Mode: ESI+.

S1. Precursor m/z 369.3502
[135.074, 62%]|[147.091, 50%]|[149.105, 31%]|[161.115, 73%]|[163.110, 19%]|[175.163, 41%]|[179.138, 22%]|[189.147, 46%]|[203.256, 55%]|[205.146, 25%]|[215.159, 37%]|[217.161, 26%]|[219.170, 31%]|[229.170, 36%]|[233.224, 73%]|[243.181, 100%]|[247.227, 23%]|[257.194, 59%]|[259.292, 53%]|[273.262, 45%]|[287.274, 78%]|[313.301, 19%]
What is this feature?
Ion formula C27H45+; adduct and structure open. This scan alone may not settle the call. Some main peaks are unassigned, so the spectrum may be mixed. tR 28.5 min.

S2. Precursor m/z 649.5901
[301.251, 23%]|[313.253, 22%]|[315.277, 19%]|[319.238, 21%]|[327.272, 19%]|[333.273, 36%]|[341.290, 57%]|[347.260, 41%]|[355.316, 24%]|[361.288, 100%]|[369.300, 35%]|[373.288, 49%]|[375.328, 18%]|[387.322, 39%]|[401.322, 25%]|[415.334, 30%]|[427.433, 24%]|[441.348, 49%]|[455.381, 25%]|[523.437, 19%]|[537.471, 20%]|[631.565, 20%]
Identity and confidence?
Tentative composition C45H77O2+. This scan alone may not settle the call. Some main peaks are unassigned, so the spectrum may be mixed. tR 28.5 min.

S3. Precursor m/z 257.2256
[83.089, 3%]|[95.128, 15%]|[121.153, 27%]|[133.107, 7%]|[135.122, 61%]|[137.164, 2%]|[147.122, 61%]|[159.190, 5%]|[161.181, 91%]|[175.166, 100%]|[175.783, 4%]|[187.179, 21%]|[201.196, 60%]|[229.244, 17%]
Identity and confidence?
Ion formula C19H29+; adduct and structure open. This scan alone may not settle the call. Some main peaks are unassigned, so the spectrum may be mixed. tR 28.5 min.

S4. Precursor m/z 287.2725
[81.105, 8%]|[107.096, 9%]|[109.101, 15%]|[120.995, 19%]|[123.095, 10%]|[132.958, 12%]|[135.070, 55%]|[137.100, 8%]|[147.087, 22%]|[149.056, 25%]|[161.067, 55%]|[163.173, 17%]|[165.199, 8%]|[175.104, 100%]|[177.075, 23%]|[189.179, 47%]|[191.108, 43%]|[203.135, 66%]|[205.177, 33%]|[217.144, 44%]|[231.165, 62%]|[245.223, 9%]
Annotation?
Ion formula C21H35+; adduct and structure open. This scan alone may not settle the call. Some main peaks are unassigned, so the spectrum may be mixed. tR 28.5 min.

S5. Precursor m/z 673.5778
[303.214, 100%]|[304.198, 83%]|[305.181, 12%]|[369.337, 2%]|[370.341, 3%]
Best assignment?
Tentative composition C45H76NaO2+. The selected precursor is its M+2 isotope peak. tR 28.5 min.

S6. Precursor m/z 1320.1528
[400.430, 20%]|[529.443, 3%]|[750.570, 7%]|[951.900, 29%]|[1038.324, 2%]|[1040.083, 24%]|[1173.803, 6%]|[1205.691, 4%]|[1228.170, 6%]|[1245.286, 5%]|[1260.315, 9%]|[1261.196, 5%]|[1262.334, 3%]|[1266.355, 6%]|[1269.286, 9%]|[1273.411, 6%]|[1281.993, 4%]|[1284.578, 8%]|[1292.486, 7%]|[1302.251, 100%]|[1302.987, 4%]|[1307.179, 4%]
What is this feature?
Ion formula C90H152NaO4+; adduct and structure open. Another ion of the same compound would help confirm this. tR 28.5 min.

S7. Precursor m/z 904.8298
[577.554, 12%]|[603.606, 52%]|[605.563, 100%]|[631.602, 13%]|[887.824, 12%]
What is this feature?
Tentative composition C57H110NO6+. tR 28.6 min.

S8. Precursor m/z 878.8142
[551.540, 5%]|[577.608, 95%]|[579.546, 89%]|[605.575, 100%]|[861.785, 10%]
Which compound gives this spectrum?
Ion formula C55H108NO6+; adduct and structure open. This scan alone may not settle the call. tR 28.6 min.

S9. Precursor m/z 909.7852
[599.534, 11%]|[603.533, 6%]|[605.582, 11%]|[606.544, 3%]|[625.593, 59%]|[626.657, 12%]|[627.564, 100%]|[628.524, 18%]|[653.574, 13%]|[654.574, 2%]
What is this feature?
Ion formula C57H106NaO6+; adduct and structure open. This scan alone may not settle the call. tR 28.6 min.

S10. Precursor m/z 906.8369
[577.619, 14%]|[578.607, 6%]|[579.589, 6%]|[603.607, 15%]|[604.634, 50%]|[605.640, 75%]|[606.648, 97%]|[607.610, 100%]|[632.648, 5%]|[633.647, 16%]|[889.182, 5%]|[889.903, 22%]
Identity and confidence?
Tentative composition C57H110NO6+. The selected precursor is its M+2 isotope peak. tR 28.6 min.

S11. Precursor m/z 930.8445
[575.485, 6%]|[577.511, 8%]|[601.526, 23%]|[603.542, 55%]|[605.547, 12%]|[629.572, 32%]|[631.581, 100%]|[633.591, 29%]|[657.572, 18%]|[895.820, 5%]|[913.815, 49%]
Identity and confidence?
Tentative composition C59H112NO6+. tR 28.7 min.

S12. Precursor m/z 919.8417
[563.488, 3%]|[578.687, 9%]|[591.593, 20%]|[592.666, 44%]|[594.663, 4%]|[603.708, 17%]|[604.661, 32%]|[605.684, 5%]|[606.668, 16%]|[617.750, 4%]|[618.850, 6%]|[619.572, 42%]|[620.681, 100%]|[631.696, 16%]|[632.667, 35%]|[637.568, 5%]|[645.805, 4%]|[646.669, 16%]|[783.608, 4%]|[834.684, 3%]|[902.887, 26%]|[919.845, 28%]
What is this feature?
Tentative composition C57H111N2O6+. Another ion of the same compound would help confirm this. tR 28.8 min.

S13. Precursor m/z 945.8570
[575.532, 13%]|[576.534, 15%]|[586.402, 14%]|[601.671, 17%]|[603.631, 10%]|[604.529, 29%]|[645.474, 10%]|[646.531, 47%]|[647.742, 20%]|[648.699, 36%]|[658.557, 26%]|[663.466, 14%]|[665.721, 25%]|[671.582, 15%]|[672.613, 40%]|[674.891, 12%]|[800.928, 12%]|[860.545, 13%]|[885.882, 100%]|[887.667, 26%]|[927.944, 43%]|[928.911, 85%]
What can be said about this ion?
Tentative composition C59H113N2O6+. Another ion of the same compound would help confirm this. tR 28.8 min.

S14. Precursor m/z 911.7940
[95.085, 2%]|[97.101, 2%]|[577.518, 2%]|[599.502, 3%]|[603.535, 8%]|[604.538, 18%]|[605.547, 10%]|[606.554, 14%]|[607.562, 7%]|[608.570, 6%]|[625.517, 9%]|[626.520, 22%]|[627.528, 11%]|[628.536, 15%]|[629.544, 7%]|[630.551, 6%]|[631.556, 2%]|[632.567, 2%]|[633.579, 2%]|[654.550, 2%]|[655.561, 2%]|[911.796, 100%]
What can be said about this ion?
Ion formula C57H106NaO6+; adduct and structure open. Class: Glycerolipids. The selected precursor is its M+2 isotope peak. tR 28.8 min.

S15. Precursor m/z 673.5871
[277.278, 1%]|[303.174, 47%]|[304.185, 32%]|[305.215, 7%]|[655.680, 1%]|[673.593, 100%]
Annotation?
Tentative composition C47H77O2+. This scan alone may not settle the call. tR 28.8 min.
Peaks:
  303.174 C22H23O+
  673.593 C47H77O2+ precursor

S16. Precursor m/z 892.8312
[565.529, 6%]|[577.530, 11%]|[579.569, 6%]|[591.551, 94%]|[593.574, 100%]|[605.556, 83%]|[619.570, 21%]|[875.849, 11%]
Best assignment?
Ion formula C56H110NO6+; adduct and structure open. This scan alone may not settle the call. tR 28.8 min.

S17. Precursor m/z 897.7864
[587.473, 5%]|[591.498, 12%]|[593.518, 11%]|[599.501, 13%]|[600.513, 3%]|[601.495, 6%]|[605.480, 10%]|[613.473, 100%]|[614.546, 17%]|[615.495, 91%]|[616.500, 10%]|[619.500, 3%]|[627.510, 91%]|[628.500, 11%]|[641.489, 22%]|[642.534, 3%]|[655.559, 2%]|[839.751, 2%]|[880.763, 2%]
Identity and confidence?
Tentative composition C56H106NaO6+. This scan alone may not settle the call. tR 28.9 min.

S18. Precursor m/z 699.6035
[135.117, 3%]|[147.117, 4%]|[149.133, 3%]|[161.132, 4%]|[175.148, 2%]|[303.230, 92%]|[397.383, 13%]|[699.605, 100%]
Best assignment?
Likely SE 29:1/18:2, CCCCCC=CCC=CCCCCCCCC(=O)OC1CCC2(C)C(=CCC3C2CCC2(C)C(C(C)CCC(CC)C(C)C)CCC32)C1 or a close isomer (C47H80O2, [M+Na]+). Class: Steroids and steroid derivatives. tR 28.9 min.
Structure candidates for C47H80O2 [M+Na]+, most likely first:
  SE 29:1/18:2, CCCCCC=CCC=CCCCCCCCC(=O)OC1CCC2(C)C(=CCC3C2CCC2(C)C(C(C)CCC(CC)C(C)C)CCC32)C1, p=0.80
  other, p=0.20
Peaks:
  147.117 C11H15+
  161.132 C12H17+
  303.230 C18H32NaO2+
  397.383 C29H49+
  699.605 C47H80NaO2+ precursor

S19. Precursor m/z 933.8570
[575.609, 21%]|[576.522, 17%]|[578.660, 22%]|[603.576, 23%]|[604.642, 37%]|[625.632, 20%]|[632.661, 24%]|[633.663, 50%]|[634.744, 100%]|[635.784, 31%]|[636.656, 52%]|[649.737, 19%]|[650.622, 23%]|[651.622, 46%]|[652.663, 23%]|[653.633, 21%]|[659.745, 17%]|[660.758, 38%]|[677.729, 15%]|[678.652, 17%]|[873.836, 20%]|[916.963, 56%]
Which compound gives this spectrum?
Tentative composition C58H113N2O6+. This scan alone may not settle the call. tR 29.0 min.

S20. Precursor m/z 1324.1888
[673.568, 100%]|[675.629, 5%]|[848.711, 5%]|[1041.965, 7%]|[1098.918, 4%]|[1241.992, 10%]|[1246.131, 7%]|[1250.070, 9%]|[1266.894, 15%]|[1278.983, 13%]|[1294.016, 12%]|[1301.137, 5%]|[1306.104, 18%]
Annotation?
Ion formula C90H156NaO4+; adduct and structure open. Another ion of the same compound would help confirm this. Some main peaks are unassigned, so the spectrum may be mixed. tR 29.1 min.

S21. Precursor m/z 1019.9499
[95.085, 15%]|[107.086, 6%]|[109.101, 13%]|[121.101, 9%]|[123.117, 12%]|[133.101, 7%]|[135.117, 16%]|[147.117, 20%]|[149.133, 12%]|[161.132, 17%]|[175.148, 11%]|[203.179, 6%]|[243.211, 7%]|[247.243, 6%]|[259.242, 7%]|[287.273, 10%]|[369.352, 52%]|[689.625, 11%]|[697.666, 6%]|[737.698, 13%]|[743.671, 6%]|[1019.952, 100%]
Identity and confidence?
Ion C72H123O2+, likely [M+H]+ of C72H122O2; structure open. This scan alone may not settle the call. tR 29.1 min.
Structure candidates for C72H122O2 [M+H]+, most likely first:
  CC(C)CCCC(C)C1CCC2C3CC=C4CC(CCCCCCCCC=CCCCCCCCC(=O)OC5CCC6(C)C(=CCC7C6CCC6(C)C(C(C)CCCC(C)C)CCC76)C5)CCC4(C)C3CCC12C, p=0.25
  other, p=0.75
Peaks:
  95.085 C7H11+
  107.086 C8H11+
  109.101 C8H13+
  121.101 C9H13+
  123.117 C9H15+
  133.101 C10H13+
  135.117 C10H15+
  147.117 C11H15+
  149.133 C11H17+
  161.132 C12H17+
  175.148 C13H19+
  203.179 C15H23+
  243.211 C18H27+
  247.243 C18H31+
  259.242 C19H31+
  287.273 C21H35+
  369.352 C27H45+
  689.625 C48H81O2+
  697.666 C51H85+
  737.698 C54H89+
  743.671 C52H87O2+
  1019.952 C72H123O2+ precursor

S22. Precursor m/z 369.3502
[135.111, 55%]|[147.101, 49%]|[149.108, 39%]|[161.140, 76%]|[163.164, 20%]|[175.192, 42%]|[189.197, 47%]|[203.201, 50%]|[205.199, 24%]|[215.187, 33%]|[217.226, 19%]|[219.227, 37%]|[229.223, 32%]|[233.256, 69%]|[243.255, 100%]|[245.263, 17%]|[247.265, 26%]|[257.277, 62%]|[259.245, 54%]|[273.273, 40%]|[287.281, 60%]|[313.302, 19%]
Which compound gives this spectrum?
Tentative composition C27H45+. This scan alone may not settle the call. Some main peaks are unassigned, so the spectrum may be mixed. tR 29.1 min.

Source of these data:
Source: Homo sapiens
Mass spectrometer: LTQ Velos ETD
Clinical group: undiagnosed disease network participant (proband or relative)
Material: blood plasma
Method: LC-MS/MS lipidomics positive mode
Title: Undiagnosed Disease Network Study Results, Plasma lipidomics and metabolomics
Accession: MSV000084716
